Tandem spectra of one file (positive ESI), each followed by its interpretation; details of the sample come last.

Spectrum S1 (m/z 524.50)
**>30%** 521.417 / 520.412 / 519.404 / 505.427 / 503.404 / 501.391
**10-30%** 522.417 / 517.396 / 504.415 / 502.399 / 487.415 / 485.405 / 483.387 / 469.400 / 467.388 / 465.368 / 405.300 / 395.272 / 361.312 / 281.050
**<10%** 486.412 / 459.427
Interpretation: Likely siloxane background ion. A better scan would help confirm this. (p = 0.93). Retention 23.1 min.

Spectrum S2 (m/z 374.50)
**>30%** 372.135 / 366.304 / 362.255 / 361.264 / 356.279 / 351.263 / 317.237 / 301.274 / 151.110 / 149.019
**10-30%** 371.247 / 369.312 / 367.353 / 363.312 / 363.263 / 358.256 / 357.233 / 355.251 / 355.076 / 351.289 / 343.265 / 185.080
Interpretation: Likely siloxane background ion. A better scan would help confirm this. (p = 0.93). Retention 23.1 min.

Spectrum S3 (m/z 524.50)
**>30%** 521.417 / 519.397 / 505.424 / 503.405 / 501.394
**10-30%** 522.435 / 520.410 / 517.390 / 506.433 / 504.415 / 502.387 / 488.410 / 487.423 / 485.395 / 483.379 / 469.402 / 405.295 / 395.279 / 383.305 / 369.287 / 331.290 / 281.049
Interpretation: Likely siloxane background ion. A better scan would help confirm this. (p = 0.93). Retention 23.1 min.

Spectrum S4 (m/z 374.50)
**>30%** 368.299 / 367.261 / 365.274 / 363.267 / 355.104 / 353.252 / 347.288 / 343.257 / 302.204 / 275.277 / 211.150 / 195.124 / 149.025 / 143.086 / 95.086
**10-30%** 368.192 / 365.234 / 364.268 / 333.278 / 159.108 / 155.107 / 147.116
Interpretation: Likely siloxane background ion. A better scan would help confirm this. (p = 0.93). Retention 23.1 min.

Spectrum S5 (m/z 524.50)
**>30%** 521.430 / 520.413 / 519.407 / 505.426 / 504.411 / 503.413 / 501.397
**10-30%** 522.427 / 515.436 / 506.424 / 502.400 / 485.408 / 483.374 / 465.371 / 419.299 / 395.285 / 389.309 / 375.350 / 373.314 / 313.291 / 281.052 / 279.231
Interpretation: Likely siloxane background ion. A better scan would help confirm this. (p = 0.93). Retention 23.1 min.

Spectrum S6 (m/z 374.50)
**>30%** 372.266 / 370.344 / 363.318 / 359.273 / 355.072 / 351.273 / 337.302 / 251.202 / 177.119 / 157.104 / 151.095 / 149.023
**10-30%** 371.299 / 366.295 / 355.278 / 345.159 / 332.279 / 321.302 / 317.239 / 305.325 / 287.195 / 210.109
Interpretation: Likely siloxane background ion. A better scan would help confirm this. (p = 0.93). Retention 23.1 min.

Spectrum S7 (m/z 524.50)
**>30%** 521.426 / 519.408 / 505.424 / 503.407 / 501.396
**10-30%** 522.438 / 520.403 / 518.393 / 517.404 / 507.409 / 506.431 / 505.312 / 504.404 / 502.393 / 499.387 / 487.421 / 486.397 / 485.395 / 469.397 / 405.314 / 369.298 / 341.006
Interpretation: Likely siloxane background ion. A better scan would help confirm this. (p = 0.93). Retention 23.1 min.

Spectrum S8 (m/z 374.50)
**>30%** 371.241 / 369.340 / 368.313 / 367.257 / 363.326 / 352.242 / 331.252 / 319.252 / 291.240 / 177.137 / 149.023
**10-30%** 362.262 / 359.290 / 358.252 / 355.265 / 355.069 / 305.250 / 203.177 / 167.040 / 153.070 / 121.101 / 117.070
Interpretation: Likely siloxane background ion. A better scan would help confirm this. (p = 0.93). Retention 23.1 min.

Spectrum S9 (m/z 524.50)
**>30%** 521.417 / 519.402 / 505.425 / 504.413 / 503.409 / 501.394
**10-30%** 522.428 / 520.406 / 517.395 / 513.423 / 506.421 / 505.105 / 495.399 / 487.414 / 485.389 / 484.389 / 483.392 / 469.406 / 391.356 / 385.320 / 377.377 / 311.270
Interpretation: Likely siloxane background ion. A better scan would help confirm this. (p = 0.93). Retention 23.1 min.

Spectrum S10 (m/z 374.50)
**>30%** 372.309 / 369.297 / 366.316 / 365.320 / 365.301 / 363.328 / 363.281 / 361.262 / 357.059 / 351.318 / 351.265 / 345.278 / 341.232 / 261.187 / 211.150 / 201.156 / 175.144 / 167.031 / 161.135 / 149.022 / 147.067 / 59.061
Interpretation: Likely siloxane background ion. A better scan would help confirm this. (p = 0.93). Retention 23.1 min.

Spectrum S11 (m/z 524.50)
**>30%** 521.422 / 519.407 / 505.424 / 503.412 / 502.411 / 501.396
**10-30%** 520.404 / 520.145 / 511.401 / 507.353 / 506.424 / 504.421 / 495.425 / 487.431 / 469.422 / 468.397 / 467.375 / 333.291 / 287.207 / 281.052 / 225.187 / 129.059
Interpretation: Likely siloxane background ion. A better scan would help confirm this. (p = 0.93). Retention 23.1 min.

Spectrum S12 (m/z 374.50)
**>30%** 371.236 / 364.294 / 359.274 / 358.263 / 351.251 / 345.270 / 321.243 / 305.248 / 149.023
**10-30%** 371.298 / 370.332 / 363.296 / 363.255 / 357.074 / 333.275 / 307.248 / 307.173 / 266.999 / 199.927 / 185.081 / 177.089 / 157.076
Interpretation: Likely siloxane background ion. A better scan would help confirm this. (p = 0.93). Retention 23.1 min.

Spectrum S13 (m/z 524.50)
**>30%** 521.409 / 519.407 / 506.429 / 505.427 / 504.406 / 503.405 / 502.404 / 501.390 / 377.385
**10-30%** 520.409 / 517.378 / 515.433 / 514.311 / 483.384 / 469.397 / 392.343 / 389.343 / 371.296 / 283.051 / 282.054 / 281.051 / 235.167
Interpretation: Likely siloxane background ion. A better scan would help confirm this. (p = 0.93). Retention 23.1 min.

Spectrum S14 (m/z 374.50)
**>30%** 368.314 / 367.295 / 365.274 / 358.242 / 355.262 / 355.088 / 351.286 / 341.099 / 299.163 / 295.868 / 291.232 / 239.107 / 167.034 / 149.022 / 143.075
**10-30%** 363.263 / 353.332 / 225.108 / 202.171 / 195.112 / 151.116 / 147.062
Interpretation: Likely siloxane background ion. A better scan would help confirm this. (p = 0.93). Retention 23.2 min.

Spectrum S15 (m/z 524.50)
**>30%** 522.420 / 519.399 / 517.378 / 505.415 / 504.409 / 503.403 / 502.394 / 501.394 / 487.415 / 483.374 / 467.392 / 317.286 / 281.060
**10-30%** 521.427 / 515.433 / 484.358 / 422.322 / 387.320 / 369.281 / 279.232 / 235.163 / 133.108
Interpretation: Likely siloxane background ion. A better scan would help confirm this. (p = 0.93). Retention 23.2 min.

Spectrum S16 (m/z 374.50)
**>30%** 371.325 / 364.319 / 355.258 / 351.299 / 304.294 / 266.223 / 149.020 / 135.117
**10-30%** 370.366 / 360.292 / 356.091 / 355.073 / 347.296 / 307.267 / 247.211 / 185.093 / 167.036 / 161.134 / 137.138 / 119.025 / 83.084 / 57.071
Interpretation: Likely siloxane background ion. A better scan would help confirm this. (p = 0.93). Retention 23.2 min.

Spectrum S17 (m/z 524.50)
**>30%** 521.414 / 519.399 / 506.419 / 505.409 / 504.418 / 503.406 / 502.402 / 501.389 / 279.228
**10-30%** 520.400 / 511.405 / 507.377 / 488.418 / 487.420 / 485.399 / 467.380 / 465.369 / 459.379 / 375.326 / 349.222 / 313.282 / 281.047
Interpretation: Likely siloxane background ion. A better scan would help confirm this. (p = 0.93). Retention 23.2 min.

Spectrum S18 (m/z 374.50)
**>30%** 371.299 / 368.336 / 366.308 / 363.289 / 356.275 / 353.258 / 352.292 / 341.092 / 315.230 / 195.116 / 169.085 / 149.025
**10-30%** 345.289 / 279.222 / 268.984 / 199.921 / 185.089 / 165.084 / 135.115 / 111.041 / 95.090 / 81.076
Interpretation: Likely siloxane background ion. A better scan would help confirm this. (p = 0.93). Retention 23.2 min.

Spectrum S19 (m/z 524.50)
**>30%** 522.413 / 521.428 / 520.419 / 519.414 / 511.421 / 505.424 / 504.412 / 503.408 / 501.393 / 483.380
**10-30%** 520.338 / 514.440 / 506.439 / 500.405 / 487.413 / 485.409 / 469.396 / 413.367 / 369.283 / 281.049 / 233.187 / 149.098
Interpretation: Likely siloxane background ion. A better scan would help confirm this. (p = 0.93). Retention 23.2 min.

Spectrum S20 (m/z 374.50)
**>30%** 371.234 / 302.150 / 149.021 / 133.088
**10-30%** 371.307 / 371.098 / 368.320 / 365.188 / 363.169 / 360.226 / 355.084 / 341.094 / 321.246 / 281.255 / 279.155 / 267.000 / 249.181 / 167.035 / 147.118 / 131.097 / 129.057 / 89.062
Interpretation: Likely siloxane background ion. A better scan would help confirm this. (p = 0.93). Retention 27.0 min.

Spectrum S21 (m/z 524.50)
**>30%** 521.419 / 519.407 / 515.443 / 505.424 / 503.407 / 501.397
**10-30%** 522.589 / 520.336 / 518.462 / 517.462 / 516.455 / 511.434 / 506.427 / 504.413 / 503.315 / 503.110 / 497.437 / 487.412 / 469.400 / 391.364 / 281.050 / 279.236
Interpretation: Likely siloxane background ion. A better scan would help confirm this. (p = 0.93). Retention 27.0 min.

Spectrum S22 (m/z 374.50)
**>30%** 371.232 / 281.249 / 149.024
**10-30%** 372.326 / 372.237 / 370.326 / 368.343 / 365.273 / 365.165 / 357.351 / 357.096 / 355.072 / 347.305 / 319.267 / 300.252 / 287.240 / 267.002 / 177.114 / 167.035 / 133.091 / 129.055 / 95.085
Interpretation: Likely siloxane background ion. A better scan would help confirm this. (p = 0.93). Retention 27.0 min.

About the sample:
Source: Homo sapiens
MS platform: TripleTOF 5600+
Study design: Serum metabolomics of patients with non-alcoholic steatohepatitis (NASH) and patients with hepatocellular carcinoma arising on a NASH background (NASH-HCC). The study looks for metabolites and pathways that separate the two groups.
Sample metadata: material: serum; method: SWATH positive mode; clinical group: NASH with hepatocellular carcinoma
Data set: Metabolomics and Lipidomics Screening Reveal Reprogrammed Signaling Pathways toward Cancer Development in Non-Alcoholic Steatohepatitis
